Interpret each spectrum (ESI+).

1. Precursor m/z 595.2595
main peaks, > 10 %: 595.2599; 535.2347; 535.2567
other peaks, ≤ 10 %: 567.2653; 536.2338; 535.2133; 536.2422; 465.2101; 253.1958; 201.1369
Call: Mass differences fit CO to 567.2653. Elutes at 10.7 min.

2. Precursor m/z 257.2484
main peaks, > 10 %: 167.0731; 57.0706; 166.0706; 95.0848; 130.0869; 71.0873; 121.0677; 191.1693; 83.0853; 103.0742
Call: Small ions: 83.0853 C6H11+, 57.0706 C4H9+. Elutes at 10.8 min.

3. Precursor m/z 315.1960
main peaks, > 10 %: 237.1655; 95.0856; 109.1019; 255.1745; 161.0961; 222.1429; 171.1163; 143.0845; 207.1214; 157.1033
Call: Mass differences fit C2H4O2 to 255.1745. Fragment formulas: 255.1745 C18H23O+, 161.0961 C11H13O+, 109.1019 C8H13+, 95.0856 C7H11+. Tentative composition C20H27O3+. Elutes at 9.9 min.

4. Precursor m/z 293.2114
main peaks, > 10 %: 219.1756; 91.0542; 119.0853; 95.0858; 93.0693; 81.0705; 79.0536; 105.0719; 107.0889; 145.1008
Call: Assigned ions: 119.0853 C9H11+, 95.0858 C7H11+, 93.0693 C7H9+, 91.0542 C7H7+, 81.0705 C6H9+, 79.0536 C6H7+. Composition C18H29O3+; not identified further. Estimated probability 1.00. Elutes at 9.4 min.

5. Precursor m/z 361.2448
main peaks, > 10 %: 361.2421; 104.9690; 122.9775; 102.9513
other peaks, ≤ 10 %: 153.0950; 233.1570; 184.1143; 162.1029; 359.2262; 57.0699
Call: Small ions: 57.0699 C4H9+. Elutes at 12.7 min.

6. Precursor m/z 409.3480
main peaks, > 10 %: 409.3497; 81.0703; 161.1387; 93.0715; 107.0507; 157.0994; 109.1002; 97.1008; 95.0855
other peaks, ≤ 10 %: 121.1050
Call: Small ions: 97.1008 C7H13+, 95.0855 C7H11+, 81.0703 C6H9+. Elutes at 12.2 min.

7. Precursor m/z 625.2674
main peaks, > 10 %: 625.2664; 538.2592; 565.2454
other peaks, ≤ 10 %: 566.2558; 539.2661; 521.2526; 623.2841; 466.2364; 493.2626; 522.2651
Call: Mass differences fit C2H4O2 to 565.2454, C3H2O3 to 539.2661. Ranked ion formulas (unconfirmed): C38H38N2NaO5+, score 0.20; C34H42ClN2O7+, score 0.08. Elutes at 10.8 min.

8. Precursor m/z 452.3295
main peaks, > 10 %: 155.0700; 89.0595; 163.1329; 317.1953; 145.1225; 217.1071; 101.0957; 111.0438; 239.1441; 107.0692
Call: Small ions: 163.1329 C8H19O3+, 145.1225 C8H17O2+, 89.0595 C4H9O2+. Commonly read as 89.0595 (polyethylene glycol unit), though other structures fit. Elutes at 11.5 min.

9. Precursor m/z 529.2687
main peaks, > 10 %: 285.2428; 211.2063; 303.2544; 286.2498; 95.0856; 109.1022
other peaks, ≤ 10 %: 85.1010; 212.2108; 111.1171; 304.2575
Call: Assigned ions: 303.2544 C17H35O4+, 285.2428 C17H33O3+, 211.2063 C14H27O+. A weak lead: SQMG 14:0, C23H44O11S, [M+H]+. Estimated probability 0.65. Elutes at 9.7 min.

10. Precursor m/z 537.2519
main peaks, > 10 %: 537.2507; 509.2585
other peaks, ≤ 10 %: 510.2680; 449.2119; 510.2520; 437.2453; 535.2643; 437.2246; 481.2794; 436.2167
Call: Mass differences fit CO to 509.2585. Elutes at 10.8 min.

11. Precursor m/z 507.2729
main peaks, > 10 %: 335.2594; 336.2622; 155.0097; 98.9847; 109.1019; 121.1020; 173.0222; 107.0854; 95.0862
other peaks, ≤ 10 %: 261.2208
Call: Main product ions: 335.2594 C21H35O3+, 155.0097 C3H8O5P+. Likely the lipid LPG 18:3 (C24H43O9P, [M+H]+). Estimated probability 0.73. Elutes at 10.2 min.

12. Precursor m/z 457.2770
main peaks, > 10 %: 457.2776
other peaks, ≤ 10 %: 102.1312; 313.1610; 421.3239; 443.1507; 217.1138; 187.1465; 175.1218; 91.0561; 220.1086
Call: Composition C22H42NaO8+; not identified further. This ion alone may not settle the call. Elutes at 9.6 min.

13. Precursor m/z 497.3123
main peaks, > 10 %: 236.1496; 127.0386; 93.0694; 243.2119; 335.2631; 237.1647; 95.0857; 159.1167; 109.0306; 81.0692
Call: Small ions: 159.1167 C12H15+, 95.0857 C7H11+, 93.0694 C7H9+. Elutes at 9.4 min.

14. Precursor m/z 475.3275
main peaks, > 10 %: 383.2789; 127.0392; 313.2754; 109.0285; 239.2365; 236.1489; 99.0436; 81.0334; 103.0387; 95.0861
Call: Mass differences fit C6H10O5 to 313.2754. Small ions: 127.0392 C6H7O3+, 109.0285 C6H5O2+, 81.0334 C5H5O+. Ranked ion formulas (unconfirmed): C26H43N4O4+, score 0.29. Elutes at 9.8 min.

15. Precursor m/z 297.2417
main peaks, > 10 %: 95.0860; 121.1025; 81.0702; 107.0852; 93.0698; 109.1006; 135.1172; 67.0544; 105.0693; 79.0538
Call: Peaks explained: 107.0852 C8H11+, 95.0860 C7H11+, 81.0702 C6H9+. A weak lead: FA 18:1;O2, C18H34O4, [M+H-H2O]+. Estimated probability 0.53. Elutes at 9.6 min.

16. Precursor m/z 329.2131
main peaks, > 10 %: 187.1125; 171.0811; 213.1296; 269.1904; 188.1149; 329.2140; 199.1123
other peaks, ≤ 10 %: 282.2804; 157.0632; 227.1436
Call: Assigned ions: 187.1125 C13H15O+, 171.0811 C12H11O+. [M+H]+ of C21H28O3; best candidate, uncertain: methyl 7-oxodehydroabietate, COC(=O)C1(C)CCCC2(C)c3ccc(C(C)C)cc3C(=O)CC12. Likely class: Prenol lipids. Estimated probability 0.51. Elutes at 10.3 min.
Chance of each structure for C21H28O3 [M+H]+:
0.51 methyl 7-oxodehydroabietate, COC(=O)C1(C)CCCC2(C)c3ccc(C(C)C)cc3C(=O)CC12
0.04 Cc1c(C(C)C)ccc2c1C(=O)CC1C(C)(C(=O)O)CCCC21C
0.45 other

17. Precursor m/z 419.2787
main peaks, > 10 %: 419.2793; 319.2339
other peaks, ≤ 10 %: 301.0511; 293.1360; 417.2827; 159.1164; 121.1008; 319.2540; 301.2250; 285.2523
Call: Peaks explained: 159.1164 C12H15+, 121.1008 C9H13+. Tentative composition C25H39O5+. Elutes at 10.1 min.

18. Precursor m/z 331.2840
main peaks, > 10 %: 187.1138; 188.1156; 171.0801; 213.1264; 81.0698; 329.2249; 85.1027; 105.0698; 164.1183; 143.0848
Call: Small ions: 164.1183 C9H14N3+, 105.0698 C8H9+, 81.0698 C6H9+. Elutes at 10.3 min.

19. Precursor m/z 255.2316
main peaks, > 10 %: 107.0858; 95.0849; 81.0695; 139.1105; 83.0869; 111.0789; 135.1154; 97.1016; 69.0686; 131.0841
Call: Assigned ions: 107.0858 C8H11+, 95.0849 C7H11+, 81.0695 C6H9+. Composition C16H31O2+; not identified further. Elutes at 9.3 min.

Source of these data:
Species: Dictyotales
Instrument: UHPLC-ESI-MS qTof
Preparation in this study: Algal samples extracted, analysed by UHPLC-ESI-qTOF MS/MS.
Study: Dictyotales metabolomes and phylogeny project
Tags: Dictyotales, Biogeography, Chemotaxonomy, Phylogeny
